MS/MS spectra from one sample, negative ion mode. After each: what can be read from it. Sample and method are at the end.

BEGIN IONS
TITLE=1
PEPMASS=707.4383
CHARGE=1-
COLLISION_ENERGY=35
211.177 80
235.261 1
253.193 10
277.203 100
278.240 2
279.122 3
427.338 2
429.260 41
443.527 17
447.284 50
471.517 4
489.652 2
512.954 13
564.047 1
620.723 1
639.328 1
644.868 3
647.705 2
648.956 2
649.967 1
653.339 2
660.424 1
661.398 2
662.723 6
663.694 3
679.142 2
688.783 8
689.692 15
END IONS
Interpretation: Tentative composition C39H63O11-. Another ion of the same compound would help confirm this. Some main peaks are unassigned, so the spectrum may be mixed. It comes off at 6029 s.

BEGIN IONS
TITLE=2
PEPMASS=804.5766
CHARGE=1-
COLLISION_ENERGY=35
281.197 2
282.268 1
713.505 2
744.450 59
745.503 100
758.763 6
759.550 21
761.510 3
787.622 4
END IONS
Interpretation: Tentative composition C43H83NO10P-. Likely class: Glycerophospholipids. It comes off at 6030 s.
Assigned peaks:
  745.503 = C40H74O10P- (C3H9N lost)

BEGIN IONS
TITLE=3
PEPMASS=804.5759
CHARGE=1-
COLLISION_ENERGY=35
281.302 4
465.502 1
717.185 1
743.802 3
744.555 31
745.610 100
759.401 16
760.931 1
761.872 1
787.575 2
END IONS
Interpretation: The ion is C43H83NO10P-. It comes off at 5992 s.

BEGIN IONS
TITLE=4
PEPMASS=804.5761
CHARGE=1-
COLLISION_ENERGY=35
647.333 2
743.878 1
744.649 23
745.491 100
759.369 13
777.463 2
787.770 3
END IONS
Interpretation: Tentative composition C43H83NO10P-. It comes off at 5998 s.

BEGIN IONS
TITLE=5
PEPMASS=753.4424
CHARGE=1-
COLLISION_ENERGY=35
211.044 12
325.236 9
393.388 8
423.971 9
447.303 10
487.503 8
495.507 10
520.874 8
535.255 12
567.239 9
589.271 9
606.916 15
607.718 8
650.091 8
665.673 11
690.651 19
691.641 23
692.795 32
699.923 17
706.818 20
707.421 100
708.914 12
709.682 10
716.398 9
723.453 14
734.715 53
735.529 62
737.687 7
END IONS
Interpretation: Tentative composition C40H65O13-. This scan alone may not settle the call. Some main peaks are unassigned, so the spectrum may be mixed. It comes off at 6034 s.

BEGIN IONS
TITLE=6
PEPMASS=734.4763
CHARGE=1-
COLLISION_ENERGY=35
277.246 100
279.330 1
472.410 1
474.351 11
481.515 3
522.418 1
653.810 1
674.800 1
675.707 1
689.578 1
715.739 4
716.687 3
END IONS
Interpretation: Tentative composition C41H69NO8P-. This scan alone may not settle the call. Some main peaks are unassigned, so the spectrum may be mixed. It comes off at 5988 s.

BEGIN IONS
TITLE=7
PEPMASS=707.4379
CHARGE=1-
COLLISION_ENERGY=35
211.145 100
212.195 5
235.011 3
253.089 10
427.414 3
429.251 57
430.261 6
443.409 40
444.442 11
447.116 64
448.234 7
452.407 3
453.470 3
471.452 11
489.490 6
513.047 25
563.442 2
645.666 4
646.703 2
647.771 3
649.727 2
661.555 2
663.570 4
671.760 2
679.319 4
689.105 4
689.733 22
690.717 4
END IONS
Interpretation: Tentative composition C39H63O11-. Another ion of the same compound would help confirm this. Some main peaks are unassigned, so the spectrum may be mixed. It comes off at 6035 s.

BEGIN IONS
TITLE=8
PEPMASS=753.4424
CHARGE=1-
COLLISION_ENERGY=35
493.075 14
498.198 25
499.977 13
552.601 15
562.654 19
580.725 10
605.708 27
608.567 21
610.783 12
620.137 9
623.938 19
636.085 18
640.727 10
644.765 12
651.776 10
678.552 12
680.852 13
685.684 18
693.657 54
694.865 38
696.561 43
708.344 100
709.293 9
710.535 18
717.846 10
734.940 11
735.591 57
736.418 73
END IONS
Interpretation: Tentative composition C40H65O13-. This scan alone may not settle the call. Some main peaks are unassigned, so the spectrum may be mixed. It comes off at 6034 s.

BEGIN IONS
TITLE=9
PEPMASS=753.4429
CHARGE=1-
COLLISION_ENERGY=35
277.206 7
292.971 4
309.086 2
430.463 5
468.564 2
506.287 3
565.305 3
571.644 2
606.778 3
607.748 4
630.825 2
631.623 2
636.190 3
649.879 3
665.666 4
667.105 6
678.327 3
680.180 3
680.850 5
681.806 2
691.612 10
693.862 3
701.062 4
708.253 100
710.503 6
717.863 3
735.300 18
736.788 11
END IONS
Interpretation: Tentative composition C40H65O13-. Some main peaks are unassigned, so the spectrum may be mixed. It comes off at 6039 s.

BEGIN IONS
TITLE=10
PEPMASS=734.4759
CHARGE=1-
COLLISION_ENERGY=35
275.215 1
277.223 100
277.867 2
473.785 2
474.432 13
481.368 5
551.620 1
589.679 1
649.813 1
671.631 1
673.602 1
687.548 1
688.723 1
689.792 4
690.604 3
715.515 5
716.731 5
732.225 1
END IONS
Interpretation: Tentative composition C41H69NO8P-. Some main peaks are unassigned, so the spectrum may be mixed. It comes off at 5993 s.

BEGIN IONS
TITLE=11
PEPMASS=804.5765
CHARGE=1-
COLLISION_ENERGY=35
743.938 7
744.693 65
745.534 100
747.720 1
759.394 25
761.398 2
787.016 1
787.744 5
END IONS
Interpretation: Tentative composition C43H83NO10P-. It comes off at 6025 s.

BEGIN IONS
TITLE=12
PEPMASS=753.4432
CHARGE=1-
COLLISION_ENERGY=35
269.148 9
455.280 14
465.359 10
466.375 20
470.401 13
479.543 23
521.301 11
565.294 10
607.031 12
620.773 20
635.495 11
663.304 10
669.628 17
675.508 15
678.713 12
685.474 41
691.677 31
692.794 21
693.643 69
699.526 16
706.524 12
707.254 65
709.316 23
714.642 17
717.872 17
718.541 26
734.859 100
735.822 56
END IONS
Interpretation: Tentative composition C40H65O13-. This scan alone may not settle the call. Some main peaks are unassigned, so the spectrum may be mixed. It comes off at 6029 s.

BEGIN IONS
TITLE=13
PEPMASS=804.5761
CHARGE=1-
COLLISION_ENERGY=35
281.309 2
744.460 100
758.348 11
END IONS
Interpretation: The ion is C43H83NO10P-. This scan alone may not settle the call. Some main peaks are unassigned, so the spectrum may be mixed. It comes off at 5996 s.

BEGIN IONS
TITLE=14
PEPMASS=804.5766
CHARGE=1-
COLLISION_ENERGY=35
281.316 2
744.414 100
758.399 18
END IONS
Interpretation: Tentative composition C43H83NO10P-. Some main peaks are unassigned, so the spectrum may be mixed. It comes off at 6028 s.

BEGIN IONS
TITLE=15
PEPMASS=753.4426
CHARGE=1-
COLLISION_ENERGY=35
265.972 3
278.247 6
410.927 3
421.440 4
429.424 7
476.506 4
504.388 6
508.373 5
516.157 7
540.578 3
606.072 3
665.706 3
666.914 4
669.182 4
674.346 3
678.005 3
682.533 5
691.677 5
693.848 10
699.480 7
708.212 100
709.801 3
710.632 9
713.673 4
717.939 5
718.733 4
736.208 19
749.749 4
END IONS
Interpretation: Tentative composition C40H65O13-. This scan alone may not settle the call. Some main peaks are unassigned, so the spectrum may be mixed. It comes off at 6043 s.

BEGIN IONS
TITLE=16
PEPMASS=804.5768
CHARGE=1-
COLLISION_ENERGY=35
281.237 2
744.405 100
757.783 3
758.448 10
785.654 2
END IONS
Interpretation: Tentative composition C43H83NO10P-. This scan alone may not settle the call. Some main peaks are unassigned, so the spectrum may be mixed. It comes off at 6019 s.

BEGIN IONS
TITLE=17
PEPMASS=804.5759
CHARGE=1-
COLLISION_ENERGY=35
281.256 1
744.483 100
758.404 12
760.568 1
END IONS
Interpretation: The ion is C43H83NO10P-. Some main peaks are unassigned, so the spectrum may be mixed. It comes off at 5992 s.

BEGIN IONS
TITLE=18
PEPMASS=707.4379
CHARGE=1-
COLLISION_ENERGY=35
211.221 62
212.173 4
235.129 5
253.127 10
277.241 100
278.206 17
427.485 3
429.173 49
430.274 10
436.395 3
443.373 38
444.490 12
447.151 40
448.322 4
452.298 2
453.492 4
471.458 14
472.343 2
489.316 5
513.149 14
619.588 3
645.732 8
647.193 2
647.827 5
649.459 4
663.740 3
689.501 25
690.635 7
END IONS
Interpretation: Tentative composition C39H63O11-. Another ion of the same compound would help confirm this. Some main peaks are unassigned, so the spectrum may be mixed. It comes off at 6044 s.

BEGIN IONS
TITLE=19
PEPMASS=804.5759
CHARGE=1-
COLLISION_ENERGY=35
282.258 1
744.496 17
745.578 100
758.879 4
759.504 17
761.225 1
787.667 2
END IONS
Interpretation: The ion is C43H83NO10P-. Likely class: Glycerophospholipids. It comes off at 6002 s.
Assigned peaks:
  744.496 = C40H73O10P-•
  745.578 = C42H82O8P- (CHNO2 lost)

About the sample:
Listed for the study as a whole: Petroselinum crispum, blank sample
MS platform: LTQ-FT (Thermo Fisher Scientific)
Sample: organism: Petroselinum crispum; cultivar: Paramount; treatment: greenhouse grown, 34S labeled; tissue: shoot
Project: LC-MS analysis of parsley
